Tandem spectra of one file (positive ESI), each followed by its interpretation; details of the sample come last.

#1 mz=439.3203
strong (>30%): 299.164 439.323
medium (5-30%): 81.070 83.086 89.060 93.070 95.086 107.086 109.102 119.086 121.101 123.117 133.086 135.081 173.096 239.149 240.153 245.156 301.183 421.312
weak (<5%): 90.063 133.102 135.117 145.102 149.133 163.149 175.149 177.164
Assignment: Mass differences fit H2O to 421.312. By mass alone: 163.149 C12H19+, 149.133 C11H17+, 123.117 C9H15+, 89.060 C4H9O2+, 83.086 C6H11+. No confident formula. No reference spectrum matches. tR 5.5 min.

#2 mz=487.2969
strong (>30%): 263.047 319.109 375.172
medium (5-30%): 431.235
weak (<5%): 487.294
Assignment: Tentative composition C29H44O4P+. This scan alone may not settle the call. Confidence 0.71. tR 5.6 min.
Structure candidates for C29H43O4P [M+H]+, most likely first: CC(C)(C)c1cc2c(c(C(C)(C)C)c1)OP(=O)(O)Oc1c(cc(C(C)(C)C)cc1C(C)(C)C)C2, p=0.25; other, p=0.75
Annotated peaks: 319.109 C17H20O4P+ (C12H24 lost); 375.172 C21H28O4P+ (C8H16 lost); 431.235 C25H36O4P+ (C4H8 lost); 487.294 precursor

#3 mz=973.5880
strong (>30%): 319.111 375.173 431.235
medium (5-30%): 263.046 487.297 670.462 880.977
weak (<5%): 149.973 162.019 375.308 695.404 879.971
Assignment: Tentative composition C58H87O8P2+. Confidence 0.83. tR 5.6 min.
Structure candidates for C29H43O4P [2M+H]+, most likely first: CC(C)(C)c1cc2c(c(C(C)(C)C)c1)OP(=O)(O)Oc1c(cc(C(C)(C)C)cc1C(C)(C)C)C2, p=0.30; other, p=0.70

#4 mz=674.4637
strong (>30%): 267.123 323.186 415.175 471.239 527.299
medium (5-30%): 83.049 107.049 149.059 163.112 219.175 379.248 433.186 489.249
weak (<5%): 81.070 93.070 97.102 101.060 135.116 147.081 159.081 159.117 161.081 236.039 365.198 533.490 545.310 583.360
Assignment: [M+NH4]+ of C39H60O8, probably CC(C)(C)c1cc(CCC(=O)OCC(CO)(CO)COC(=O)CCc2cc(C(C)(C)C)c(O)c(C(C)(C)C)c2)cc(C(C)(C)C)c1O. Class: Benzene and substituted derivatives. Confidence 0.77. tR 5.6 min.
Structure candidates for C39H60O8 [M+NH4]+, most likely first: CC(C)(C)c1cc(CCC(=O)OCC(CO)(CO)COC(=O)CCc2cc(C(C)(C)C)c(O)c(C(C)(C)C)c2)cc(C(C)(C)C)c1O, p=0.77; other, p=0.23
Annotated peaks: 83.049 C5H7O+; 107.049 C7H7O+ hydroxybenzyl; 149.059 C9H9O2+; 161.081 C7H13O4+; 163.112 C11H15O+; 219.175 C15H23O+ (piece *Cc1cc(C(C)(C)C)c(O)c(C(C)(C)C)c1); 267.123 C14H19O5+; 323.186 C18H27O5+; 379.248 C22H35O5+; 433.186 C23H29O8+; 489.249 C27H37O8+ (C12H27N lost); 545.310 C31H45O8+ (C8H19N lost)

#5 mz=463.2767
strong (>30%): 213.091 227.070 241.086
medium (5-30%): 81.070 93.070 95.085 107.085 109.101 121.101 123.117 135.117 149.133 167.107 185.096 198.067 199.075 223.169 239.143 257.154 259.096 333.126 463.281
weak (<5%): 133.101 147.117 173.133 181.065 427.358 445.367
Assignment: Reads as siloxane background ion. This scan alone may not settle the call. Confidence 0.75. tR 5.6 min.

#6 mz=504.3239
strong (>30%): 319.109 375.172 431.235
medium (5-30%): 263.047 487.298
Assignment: Tentatively CC(C)(C)c1cc2c(c(C(C)(C)C)c1)OP(=O)(O)Oc1c(cc(C(C)(C)C)cc1C(C)(C)C)C2 (C29H43O4P, [M+NH4]+). Confidence 0.63. tR 5.7 min.
Structure candidates for C29H43O4P [M+NH4]+, most likely first: CC(C)(C)c1cc2c(c(C(C)(C)C)c1)OP(=O)(O)Oc1c(cc(C(C)(C)C)cc1C(C)(C)C)C2, p=0.63; other, p=0.37
Annotated peaks: 319.109 C17H20O4P+ (C12H27N lost); 375.172 C21H28O4P+ (C8H19N lost); 431.235 C25H36O4P+ (C4H11N lost); 487.298 C29H44O4P+ (NH3 lost)

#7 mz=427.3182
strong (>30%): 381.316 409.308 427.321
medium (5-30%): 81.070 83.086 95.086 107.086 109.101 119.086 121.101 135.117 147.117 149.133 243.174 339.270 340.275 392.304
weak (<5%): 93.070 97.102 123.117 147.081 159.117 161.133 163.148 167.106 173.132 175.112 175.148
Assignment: Likely formula C28H42O3 ([M+H]+, ion C28H43O3+). This scan alone may not settle the call. Confidence 0.90. tR 5.7 min.
Structure candidates for C28H42O3 [M+H]+, most likely first: CC1(C)CCCC2(C)C1CCC1(C)C3CCC4(C)CCC(C(=O)O)CC4C3=CC(=O)C12, p=0.28; other, p=0.72
Annotated peaks: 81.070 C6H9+; 83.086 C6H11+; 93.070 C7H9+; 95.086 C7H11+; 97.102 C7H13+; 107.086 C8H11+; 109.101 C8H13+; 119.086 C9H11+; 121.101 C9H13+; 123.117 C9H15+; 135.117 C10H15+; 147.081 C10H11O+; 147.117 C11H15+; 149.133 C11H17+; 159.117 C12H15+; 161.133 C12H17+; 163.148 C12H19+; 167.106 C10H15O2+; 173.132 C13H17+; 175.112 C12H15O+; 175.148 C13H19+; 243.174 C17H23O+ (C11H20O2 lost); 339.270 C24H35O+ (C4H8O2 lost); 381.316 C27H41O+ (CH2O2 lost); 409.308 C28H41O2+ (H2O lost); 427.321 precursor

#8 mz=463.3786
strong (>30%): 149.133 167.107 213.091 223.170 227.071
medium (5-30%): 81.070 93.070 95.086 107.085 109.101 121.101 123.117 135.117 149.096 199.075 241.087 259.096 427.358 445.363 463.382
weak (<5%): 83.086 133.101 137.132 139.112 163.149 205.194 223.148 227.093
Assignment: Likely formula C29H50O4 ([M+H]+, ion C29H51O4+). Confidence 0.85. tR 5.7 min.
Annotated peaks: 81.070 C6H9+; 93.070 C7H9+; 95.086 C7H11+; 107.085 C8H11+; 109.101 C8H13+; 121.101 C9H13+; 123.117 C9H15+; 135.117 C10H15+; 149.096 C10H13O+; 149.133 C11H17+; 167.107 C10H15O2+; 223.170 C14H23O2+; 427.358 C29H47O2+ (2 H2O lost); 445.363 C29H49O3+ (H2O lost); 463.382 precursor

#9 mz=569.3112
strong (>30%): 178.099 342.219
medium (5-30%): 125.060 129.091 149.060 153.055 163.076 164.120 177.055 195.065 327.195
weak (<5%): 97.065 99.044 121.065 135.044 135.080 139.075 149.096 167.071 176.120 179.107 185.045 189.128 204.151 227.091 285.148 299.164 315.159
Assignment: Ranked ion formulas (unconfirmed): C33H45O8+ (100% of fragment height); C26H50O11P+ (100% of fragment height). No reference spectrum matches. tR 5.7 min.

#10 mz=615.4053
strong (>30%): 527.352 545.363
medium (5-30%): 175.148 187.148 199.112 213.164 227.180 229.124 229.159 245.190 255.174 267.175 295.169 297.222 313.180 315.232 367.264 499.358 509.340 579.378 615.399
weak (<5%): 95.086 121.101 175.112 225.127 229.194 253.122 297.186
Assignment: Ranked ion formulas (unconfirmed): C40H55O5+ (100% of fragment height); C33H60O8P+ (100% of fragment height). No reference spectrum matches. tR 5.8 min.

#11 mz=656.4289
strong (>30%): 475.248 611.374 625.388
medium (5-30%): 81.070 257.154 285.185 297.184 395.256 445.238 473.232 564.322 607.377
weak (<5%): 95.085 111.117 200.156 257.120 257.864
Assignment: Mass differences fit CH5N to 625.388, C2H7N to 611.374. No confident formula. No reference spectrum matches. tR 5.8 min.

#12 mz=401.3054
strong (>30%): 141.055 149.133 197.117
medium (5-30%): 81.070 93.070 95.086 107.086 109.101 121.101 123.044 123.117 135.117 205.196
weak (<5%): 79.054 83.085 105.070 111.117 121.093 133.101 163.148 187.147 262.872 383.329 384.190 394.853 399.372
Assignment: Likely formula C26H40O3 ([M+H]+, ion C26H41O3+). Class: Prenol lipids. Confidence 0.85. tR 5.8 min.
Annotated peaks: 81.070 C6H9+; 93.070 C7H9+; 95.086 C7H11+; 107.086 C8H11+; 109.101 C8H13+; 121.101 C9H13+; 123.044 C7H7O2+; 123.117 C9H15+; 135.117 C10H15+; 141.055 C7H9O3+; 149.133 C11H17+; 197.117 C11H17O3+; 205.196 C15H25+ (C11H16O3 lost)

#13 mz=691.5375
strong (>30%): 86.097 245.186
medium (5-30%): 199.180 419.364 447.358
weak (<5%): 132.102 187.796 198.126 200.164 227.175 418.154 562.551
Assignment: Tentative composition C39H71N4O6+. Confidence 0.76. tR 5.9 min.
Annotated peaks: 86.097 C5H12N+; 132.102 C6H14NO2+; 199.180 C11H23N2O+; 245.186 C12H25N2O3+

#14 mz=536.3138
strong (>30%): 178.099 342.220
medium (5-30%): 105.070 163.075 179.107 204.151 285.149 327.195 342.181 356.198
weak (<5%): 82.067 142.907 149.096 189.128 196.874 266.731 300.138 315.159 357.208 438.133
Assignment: Ranked ion formulas (unconfirmed): C29H47NO6P+ (88% of fragment height). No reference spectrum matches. tR 5.9 min.

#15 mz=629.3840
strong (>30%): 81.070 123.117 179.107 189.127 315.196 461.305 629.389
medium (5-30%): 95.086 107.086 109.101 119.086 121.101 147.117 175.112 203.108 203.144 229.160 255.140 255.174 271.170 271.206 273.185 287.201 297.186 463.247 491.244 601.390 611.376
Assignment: Tentative composition C40H53O6+. Confidence 0.61. tR 5.9 min.
Annotated peaks: 81.070 C6H9+; 95.086 C7H11+; 107.086 C8H11+; 109.101 C8H13+; 119.086 C9H11+; 121.101 C9H13+; 123.117 C9H15+; 147.117 C11H15+; 175.112 C12H15O+; 179.107 C11H15O2+; 189.127 C13H17O+; 203.108 C13H15O2+; 203.144 C14H19O+; 229.160 C16H21O+; 255.140 C17H19O2+; 255.174 C18H23O+; 271.170 C18H23O2+; 271.206 C19H27O+; 273.185 C18H25O2+; 287.201 C19H27O2+; 297.186 C20H25O2+; 315.196 C20H27O3+; 461.305 C31H41O3+ (C9H12O3 lost); 463.247 C29H35O5+ (C11H18O lost); 491.244 C30H35O6+ (C10H18 lost); 601.390 C39H53O5+ (CO lost); 611.376 C40H51O5+ (H2O lost); 629.389 precursor

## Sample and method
The study covers: Pseudomonas, Bacillus, Melon
Acquired on: Q Exactive
Material: soil
Treatment: Bacillus FZB42
Study: bacterized plants
Tags: Bacterized plants
MassIVE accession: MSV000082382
